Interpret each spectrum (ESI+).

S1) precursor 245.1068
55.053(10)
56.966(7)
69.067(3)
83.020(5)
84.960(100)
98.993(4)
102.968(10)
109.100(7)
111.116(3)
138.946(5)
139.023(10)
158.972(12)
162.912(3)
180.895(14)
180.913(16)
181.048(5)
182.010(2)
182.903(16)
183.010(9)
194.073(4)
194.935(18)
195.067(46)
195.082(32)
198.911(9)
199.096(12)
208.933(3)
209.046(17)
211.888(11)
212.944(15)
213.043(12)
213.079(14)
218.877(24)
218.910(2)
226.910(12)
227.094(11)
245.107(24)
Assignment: Losses from the precursor: CH4O to 213.079. No formula scored well. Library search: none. Eluted at 10.7 min.

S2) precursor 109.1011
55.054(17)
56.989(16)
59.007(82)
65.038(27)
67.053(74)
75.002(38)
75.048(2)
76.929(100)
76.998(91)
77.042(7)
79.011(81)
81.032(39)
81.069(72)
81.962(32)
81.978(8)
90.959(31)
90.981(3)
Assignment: Losses from the precursor: C2H4 to 81.069, C3H6 to 67.053. No formula scored well. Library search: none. Eluted at 10.7 min.

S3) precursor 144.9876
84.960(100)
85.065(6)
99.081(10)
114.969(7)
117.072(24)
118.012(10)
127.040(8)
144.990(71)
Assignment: Reads as inorganic or metal-containing ion. A better scan would help confirm this. (p = 0.66). Eluted at 10.7 min.

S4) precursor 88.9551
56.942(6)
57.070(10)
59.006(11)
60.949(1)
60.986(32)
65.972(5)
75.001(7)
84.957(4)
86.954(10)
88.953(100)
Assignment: Reads as inorganic or metal-containing ion. (p = 0.80). Eluted at 10.7 min.

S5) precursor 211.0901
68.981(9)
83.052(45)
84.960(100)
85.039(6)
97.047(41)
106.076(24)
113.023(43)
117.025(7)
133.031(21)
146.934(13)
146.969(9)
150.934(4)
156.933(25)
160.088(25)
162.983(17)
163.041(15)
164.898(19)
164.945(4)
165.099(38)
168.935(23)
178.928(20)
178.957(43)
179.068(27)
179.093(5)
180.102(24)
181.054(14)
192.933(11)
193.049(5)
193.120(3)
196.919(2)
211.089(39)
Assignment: No formula scored well. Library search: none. Eluted at 10.8 min.

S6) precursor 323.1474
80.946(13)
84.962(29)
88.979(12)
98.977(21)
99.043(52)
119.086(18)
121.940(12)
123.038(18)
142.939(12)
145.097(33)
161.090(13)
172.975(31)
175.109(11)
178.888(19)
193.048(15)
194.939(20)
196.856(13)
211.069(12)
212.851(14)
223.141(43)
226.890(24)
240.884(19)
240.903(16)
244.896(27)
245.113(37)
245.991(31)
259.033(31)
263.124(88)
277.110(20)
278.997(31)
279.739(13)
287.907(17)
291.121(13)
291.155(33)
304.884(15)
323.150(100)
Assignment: Losses from the precursor: CH4O to 291.121, C2H4O2 to 263.124. No formula scored well. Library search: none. Eluted at 10.8 min.

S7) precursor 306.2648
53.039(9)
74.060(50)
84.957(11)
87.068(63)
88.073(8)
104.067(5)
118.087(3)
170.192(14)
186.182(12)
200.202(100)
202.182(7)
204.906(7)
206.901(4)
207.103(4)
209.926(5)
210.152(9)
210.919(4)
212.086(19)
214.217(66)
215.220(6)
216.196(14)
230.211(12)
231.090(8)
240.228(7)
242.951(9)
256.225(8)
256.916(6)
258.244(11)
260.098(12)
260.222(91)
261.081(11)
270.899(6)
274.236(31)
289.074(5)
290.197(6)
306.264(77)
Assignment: Losses from the precursor: CH4O to 274.236, C2H6O to 260.222. Formula candidates: C16H36NO4+ (score 0.58, explains 72%). Assuming C16H36NO4+: peaks explained: 274.236 C15H32NO3+, 260.222 C14H30NO3+, 258.244 C15H32NO2+, 256.225 C15H30NO2+, 230.211 C13H28NO2+, 216.196 C12H26NO2+, 214.217 C13H28NO+, 202.182 C11H24NO2+, 200.202 C12H26NO+, 170.192 C11H24N+, 53.039 C4H5+. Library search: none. Eluted at 10.8 min.

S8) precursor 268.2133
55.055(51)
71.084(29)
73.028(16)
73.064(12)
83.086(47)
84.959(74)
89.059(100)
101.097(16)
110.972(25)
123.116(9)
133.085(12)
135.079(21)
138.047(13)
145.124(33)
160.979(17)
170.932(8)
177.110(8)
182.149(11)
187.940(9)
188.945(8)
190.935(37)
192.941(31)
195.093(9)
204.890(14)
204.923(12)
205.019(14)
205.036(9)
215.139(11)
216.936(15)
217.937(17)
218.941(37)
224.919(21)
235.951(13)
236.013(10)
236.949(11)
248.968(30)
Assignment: Best ion formula, uncertain: C12H30NO5+. This ion alone may not settle the call. Much of the strong signal is not assigned to this ion. Eluted at 11.0 min.

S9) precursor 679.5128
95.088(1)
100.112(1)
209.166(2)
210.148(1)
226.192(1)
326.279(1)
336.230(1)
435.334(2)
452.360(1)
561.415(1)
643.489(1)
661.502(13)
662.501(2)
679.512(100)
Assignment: Tentatively O=C1CCCCC(=O)NCCCCCCNC(=O)CCCCC(=O)NCCCCCCNC(=O)CCCCC(=O)NCCCCCCN1 (C36H66N6O6, [M+H]+). (p = 0.61). Eluted at 11.1 min.
Peaks: 100.112 C6H14N+; 209.166 C12H21N2O+; 210.148 C12H20NO2+; 226.192 C12H24N3O+; 326.279 C18H36N3O2+; 435.334 C24H43N4O3+; 452.360 C24H46N5O3+; 643.489 C36H63N6O4+ (loss of 2 H2O); 661.502 C36H65N6O5+ (loss of H2O); 679.512 C36H67N6O6+ precursor
Ranked candidates for C36H66N6O6 [M+H]+: O=C1CCCCC(=O)NCCCCCCNC(=O)CCCCC(=O)NCCCCCCNC(=O)CCCCC(=O)NCCCCCCN1: 0.61; other: 0.39

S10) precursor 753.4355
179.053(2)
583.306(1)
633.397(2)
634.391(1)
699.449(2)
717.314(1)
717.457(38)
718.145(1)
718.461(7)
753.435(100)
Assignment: Losses from the precursor: HCl to 717.457. No formula scored well. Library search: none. Eluted at 11.1 min.

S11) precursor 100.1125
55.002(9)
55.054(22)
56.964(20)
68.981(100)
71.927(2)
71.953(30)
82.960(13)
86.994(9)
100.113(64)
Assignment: The ion is C6H14N+. Much of the strong signal is not assigned to this ion. Eluted at 11.2 min.

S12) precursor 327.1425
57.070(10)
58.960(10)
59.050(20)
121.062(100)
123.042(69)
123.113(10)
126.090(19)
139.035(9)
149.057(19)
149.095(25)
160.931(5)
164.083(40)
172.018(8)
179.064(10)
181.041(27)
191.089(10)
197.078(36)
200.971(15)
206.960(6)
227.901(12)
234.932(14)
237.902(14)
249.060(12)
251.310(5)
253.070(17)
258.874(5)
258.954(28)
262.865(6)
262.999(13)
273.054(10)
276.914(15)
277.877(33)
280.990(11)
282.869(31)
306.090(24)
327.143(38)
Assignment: Best ion formula, uncertain: C14H24NaO7+. This spectrum alone may not be enough to confirm it. (p = 0.69). Eluted at 11.3 min.
Peaks: 57.070 C4H9+; 59.050 C3H7O+; 121.062 C6H10NaO+; 123.042 C5H8NaO2+; 149.057 C7H10NaO2+ (loss of C7H14O5); 149.095 C10H13O+ (loss of C4H11NaO6); 197.078 C8H14NaO4+ (loss of C6H10O3); 253.070 C10H14NaO6+ (loss of C4H10O); 327.143 C14H24NaO7+ precursor

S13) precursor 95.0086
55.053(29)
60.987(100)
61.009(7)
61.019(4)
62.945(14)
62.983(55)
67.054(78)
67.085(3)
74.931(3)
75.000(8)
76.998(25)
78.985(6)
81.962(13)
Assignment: Losses from the precursor: H2O to 76.998. No formula scored well. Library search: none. Eluted at 11.3 min.

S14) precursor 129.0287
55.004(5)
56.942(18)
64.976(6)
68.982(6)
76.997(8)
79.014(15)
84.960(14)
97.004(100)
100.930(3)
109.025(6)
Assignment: Formula candidates: C4H5N2O3+ (score 0.48, explains 48%). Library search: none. Eluted at 11.3 min.

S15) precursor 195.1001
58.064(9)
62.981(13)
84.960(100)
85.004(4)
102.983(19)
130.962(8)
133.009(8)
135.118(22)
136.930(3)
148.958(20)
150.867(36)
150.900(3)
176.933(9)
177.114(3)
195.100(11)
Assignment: No formula scored well. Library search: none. Eluted at 11.4 min.

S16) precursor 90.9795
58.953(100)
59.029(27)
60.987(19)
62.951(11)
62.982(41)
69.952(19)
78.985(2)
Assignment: Reads as inorganic or metal-containing ion. (p = 0.80). Eluted at 11.4 min.

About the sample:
Instrument: 6545 Q-TOF LC/MS
Study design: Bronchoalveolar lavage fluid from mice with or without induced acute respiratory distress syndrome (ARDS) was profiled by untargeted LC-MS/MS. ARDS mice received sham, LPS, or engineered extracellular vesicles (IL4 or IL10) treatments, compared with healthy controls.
Run type: blank
Dataset: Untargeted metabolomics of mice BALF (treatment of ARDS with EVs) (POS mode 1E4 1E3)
